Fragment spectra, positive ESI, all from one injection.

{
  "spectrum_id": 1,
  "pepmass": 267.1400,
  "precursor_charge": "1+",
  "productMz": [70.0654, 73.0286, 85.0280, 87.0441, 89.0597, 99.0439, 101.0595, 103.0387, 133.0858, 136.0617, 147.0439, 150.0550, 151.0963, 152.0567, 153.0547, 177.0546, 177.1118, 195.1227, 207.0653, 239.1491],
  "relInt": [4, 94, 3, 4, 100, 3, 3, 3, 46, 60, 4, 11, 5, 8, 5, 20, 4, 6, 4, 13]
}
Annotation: Low-mass fragments fit 136.0617 C5H6N5+, 89.0597 C4H9O2+, 73.0286 C3H5O2+. No formula scored well. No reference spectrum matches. RT 0.4 min.

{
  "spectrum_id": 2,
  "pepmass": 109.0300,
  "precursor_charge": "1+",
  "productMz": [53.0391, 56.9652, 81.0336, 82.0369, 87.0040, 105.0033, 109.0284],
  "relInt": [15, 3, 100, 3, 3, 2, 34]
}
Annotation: Fragment formulas: 81.0336 C5H5O+, 53.0391 C4H5+. C6H5O2+; most likely C6H4O2 as [M+H]+. No structure assigned. Estimated probability 0.77. RT 0.3 min.
Structure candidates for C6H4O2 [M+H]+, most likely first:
- 1,4-benzoquinone, O=C1C=CC(=O)C=C1: 29%
- 1,2-Benzoquinone, O=C1C=CC=CC1=O: 7%
- 7-oxabicyclo[2.2.1]hepta-3,5-dien-2-one, O=C1C=C2C=CC1O2: 4%
- other: 60%

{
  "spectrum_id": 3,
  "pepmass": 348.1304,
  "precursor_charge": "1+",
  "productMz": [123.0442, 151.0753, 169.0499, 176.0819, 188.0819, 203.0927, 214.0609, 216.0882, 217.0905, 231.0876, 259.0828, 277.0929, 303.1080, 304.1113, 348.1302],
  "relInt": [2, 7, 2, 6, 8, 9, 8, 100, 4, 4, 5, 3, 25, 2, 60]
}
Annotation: Precursor loses CH3NO to 303.1080, C5H8O4 to 216.0882. Assigned ions: 303.1080 C14H15N4O4+, 216.0882 C10H10N5O+. Likely Kinetin Riboside, OCC1OC(n2cnc3c(NCc4ccco4)ncnc32)C(O)C1O or a close isomer (C15H17N5O5, [M+H]+). Estimated probability 0.90. RT 0.5 min.
Structure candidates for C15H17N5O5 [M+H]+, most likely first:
- Kinetin Riboside, OCC1OC(n2cnc3c(NCc4ccco4)ncnc32)C(O)C1O: 47%
- CC#Cc1nc(N)c2c(C(N)=O)cn(C3OC(CO)C(O)C3O)c2n1: 6%
- other: 47%

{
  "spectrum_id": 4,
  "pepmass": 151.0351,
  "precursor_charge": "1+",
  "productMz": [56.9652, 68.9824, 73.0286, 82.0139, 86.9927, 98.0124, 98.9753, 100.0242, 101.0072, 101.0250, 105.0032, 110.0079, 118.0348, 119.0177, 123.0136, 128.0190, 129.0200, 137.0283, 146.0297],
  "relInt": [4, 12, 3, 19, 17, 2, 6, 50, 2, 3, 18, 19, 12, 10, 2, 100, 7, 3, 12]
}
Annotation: Probably not a sample metabolite as such: magnesium adduct ion, MgC5H7N2O2+. A better scan would help confirm this. Estimated probability 0.77. RT 0.2 min.

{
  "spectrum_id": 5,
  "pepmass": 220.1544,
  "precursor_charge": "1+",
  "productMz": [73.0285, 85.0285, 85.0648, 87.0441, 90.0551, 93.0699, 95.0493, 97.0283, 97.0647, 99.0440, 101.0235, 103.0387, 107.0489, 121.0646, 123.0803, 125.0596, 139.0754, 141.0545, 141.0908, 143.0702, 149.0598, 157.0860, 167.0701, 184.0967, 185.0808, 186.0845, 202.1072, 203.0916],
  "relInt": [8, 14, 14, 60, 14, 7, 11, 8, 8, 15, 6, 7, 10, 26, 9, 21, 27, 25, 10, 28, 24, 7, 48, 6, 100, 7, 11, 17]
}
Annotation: Main product ions: 143.0702 C7H11O3+, 139.0754 C8H11O2+, 87.0441 C4H7O2+. Ion formula probably C10H22NO4+. Estimated probability 0.86. RT 0.4 min.

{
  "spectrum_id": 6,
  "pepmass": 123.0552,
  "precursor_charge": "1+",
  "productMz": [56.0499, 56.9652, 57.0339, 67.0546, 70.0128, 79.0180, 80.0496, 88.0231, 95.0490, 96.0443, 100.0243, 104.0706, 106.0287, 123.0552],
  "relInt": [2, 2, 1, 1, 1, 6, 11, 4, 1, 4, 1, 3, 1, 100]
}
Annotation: Precursor loses HCN to 96.0443, HNCO to 80.0496. Assigned ions: 96.0443 C5H6NO+, 80.0496 C5H6N+, 79.0180 C5H3O+. [M+H]+ of C6H6N2O, probably Nicotinamide, NC(=O)c1cccnc1. Class: Pyridines and derivatives. Estimated probability 0.84. RT 0.3 min.
Structure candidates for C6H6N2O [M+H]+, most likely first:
- Nicotinamide, NC(=O)c1cccnc1: 84%
- other: 16%

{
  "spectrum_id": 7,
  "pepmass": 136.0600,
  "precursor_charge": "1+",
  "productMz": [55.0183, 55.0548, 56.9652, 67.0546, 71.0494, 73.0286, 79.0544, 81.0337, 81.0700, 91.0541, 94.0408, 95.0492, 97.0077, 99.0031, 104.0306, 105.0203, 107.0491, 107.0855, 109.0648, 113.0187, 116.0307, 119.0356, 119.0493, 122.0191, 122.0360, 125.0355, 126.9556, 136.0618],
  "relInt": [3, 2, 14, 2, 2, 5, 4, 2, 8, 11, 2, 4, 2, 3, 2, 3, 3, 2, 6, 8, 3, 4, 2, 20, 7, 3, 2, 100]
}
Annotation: Ion formula probably C4H10NO4+. A better scan would help confirm this. RT 0.4 min.

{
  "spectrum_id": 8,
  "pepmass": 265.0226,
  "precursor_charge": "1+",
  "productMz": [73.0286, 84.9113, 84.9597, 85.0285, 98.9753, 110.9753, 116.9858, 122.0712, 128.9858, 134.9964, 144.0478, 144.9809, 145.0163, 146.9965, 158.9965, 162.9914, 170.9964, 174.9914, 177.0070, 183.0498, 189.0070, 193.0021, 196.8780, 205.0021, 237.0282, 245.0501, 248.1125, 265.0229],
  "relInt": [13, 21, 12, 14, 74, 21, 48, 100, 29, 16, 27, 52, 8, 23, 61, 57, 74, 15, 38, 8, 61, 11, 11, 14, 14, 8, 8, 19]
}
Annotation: Probably not a sample metabolite as such: calcium adduct ion, CaC7H13O8+. Estimated probability 0.97. RT 0.3 min.

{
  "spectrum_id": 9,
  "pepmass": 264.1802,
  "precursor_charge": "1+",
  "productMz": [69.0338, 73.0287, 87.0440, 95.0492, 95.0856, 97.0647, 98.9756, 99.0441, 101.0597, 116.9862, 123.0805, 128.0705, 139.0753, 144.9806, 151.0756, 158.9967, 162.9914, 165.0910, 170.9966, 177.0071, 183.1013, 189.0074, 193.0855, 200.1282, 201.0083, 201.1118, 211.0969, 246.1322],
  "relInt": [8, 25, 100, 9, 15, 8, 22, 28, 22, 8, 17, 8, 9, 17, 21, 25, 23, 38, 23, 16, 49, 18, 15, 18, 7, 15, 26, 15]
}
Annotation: Fragment formulas: 183.1013 C10H15O3+, 165.0910 C10H13O2+, 99.0441 C5H7O2+, 87.0440 C4H7O2+. Ion formula probably C12H26NO5+. Estimated probability 0.63. RT 0.5 min.

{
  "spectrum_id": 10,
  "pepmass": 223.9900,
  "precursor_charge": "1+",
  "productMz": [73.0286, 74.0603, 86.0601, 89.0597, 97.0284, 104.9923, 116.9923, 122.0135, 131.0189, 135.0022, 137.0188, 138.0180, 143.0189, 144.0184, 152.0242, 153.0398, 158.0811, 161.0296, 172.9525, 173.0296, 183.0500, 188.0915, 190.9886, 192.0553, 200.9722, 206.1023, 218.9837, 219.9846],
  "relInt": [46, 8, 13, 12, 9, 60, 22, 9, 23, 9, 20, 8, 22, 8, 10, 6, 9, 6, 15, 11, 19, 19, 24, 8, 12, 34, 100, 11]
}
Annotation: Reads as inorganic or metal-containing ion. A better scan would help confirm this. Estimated probability 0.78. RT 0.2 min.

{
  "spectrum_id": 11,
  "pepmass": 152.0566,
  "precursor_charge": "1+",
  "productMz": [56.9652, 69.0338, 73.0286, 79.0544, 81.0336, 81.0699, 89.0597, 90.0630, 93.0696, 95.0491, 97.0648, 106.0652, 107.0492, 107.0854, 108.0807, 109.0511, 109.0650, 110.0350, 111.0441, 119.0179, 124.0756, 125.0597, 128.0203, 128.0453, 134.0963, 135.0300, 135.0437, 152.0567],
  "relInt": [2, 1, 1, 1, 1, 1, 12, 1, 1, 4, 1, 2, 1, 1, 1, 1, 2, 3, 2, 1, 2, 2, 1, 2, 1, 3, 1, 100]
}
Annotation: Precursor loses NH3 to 135.0300. Peaks explained: 135.0300 C5H3N4O+, 110.0350 C4H4N3O+, 109.0511 C4H5N4+. Composition C5H6N5O+; not identified further. RT 0.4 min.

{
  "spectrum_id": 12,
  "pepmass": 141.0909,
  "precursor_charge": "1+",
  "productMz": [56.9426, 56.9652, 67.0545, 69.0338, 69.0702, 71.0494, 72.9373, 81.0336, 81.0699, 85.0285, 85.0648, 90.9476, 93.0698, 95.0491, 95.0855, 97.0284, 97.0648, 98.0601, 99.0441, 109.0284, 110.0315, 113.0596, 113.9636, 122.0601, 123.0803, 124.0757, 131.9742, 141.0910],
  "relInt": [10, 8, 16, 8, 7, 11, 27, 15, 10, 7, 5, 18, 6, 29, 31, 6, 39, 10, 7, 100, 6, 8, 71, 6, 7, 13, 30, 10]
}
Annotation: Precursor loses CH2O2 to 95.0855, C2H6O to 95.0491, C2H4O2 to 81.0699. Fragments: 97.0648 C6H9O+, 95.0855 C7H11+, 95.0491 C6H7O+. Composition C8H13O2+; not identified further. Much of the strong signal is not assigned to this ion. RT 0.4 min.

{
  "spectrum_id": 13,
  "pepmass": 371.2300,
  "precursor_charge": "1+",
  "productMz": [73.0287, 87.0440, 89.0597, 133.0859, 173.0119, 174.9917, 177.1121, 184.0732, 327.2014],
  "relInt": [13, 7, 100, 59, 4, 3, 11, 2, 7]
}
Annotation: Likely Octaethylene glycol, OCCOCCOCCOCCOCCOCCOCCOCCO or a close isomer (C16H34O9, [M+H]+). Estimated probability 0.77. RT 0.4 min.
Structure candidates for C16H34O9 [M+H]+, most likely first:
- Octaethylene glycol, OCCOCCOCCOCCOCCOCCOCCOCCO: 46%
- other: 54%

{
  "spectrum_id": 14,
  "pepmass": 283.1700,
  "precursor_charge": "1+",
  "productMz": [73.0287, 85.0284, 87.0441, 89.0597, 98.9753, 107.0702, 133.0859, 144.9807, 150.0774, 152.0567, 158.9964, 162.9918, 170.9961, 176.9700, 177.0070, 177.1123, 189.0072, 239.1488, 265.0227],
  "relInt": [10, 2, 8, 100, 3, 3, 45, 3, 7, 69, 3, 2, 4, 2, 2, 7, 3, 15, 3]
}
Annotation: Low-mass fragments fit 150.0774 C6H8N5+, 133.0859 C6H13O3+, 89.0597 C4H9O2+, 87.0441 C4H7O2+, 73.0287 C3H5O2+. No formula scored well. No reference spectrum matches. RT 0.3 min.

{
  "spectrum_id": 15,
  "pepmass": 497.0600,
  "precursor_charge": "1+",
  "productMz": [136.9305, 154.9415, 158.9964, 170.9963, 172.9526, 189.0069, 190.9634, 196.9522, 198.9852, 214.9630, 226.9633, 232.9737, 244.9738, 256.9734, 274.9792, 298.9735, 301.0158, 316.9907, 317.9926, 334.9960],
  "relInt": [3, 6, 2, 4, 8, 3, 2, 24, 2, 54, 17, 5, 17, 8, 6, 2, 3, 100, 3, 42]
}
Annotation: Reads as inorganic or metal-containing ion. Estimated probability 0.80. RT 0.3 min.

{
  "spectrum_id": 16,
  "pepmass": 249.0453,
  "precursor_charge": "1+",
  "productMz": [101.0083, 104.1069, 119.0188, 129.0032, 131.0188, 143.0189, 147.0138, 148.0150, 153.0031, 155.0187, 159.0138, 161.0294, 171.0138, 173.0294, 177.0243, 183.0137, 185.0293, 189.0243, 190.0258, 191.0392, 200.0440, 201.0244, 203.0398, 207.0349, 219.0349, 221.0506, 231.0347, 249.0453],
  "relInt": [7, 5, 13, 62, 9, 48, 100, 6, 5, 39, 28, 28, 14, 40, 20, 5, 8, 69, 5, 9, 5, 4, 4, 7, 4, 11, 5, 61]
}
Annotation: Precursor loses CO to 221.0506, C2H4O2 to 189.0243. No formula scored well. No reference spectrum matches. RT 0.3 min.

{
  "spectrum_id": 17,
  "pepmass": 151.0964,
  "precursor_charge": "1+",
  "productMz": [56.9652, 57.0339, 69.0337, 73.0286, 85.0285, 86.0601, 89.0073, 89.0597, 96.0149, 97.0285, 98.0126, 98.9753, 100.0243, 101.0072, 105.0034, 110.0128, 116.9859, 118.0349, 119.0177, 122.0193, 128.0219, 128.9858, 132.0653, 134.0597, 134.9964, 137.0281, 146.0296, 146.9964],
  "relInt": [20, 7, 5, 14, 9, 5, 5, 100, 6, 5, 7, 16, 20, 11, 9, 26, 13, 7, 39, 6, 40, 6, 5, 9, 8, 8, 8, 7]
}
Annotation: Fragments: 89.0597 C4H9O2+, 85.0285 C4H5O2+, 73.0286 C3H5O2+. [M+H]+ of C6H14O4, probably Triethylene glycol, OCCOCCOCCO. Much of the strong signal is not assigned to this ion. RT 0.3 min.

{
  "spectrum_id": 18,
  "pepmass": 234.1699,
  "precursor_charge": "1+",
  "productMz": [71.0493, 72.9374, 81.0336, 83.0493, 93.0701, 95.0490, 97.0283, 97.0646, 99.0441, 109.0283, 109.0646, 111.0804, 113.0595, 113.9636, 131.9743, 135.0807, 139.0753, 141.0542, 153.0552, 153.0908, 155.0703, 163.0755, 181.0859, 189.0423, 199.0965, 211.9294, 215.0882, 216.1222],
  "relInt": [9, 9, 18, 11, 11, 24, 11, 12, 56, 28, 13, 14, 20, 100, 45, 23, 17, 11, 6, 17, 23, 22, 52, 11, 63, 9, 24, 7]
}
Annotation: Composition C11H24NO4+; not identified further. A better scan would help confirm this. Much of the strong signal is not assigned to this ion. RT 0.5 min.

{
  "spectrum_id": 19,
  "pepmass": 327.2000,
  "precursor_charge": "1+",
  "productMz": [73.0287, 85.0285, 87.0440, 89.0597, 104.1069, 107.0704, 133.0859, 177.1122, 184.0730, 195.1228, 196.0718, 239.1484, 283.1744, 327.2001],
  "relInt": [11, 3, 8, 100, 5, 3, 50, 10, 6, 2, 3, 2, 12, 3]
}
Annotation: [M+H]+ of C14H30O8, probably heptaethylene glycol, OCCOCCOCCOCCOCCOCCOCCO. Class: Organooxygen compounds. Estimated probability 0.73. RT 0.4 min.
Structure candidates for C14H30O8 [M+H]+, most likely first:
- heptaethylene glycol, OCCOCCOCCOCCOCCOCCOCCO: 73%
- other: 27%

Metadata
Source given for the study: environmental samples
MS platform: Q Exactive
Preparation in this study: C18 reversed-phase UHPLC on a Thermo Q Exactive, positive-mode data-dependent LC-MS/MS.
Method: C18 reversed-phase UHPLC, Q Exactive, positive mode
Data set: EMP 500 Metabolomics
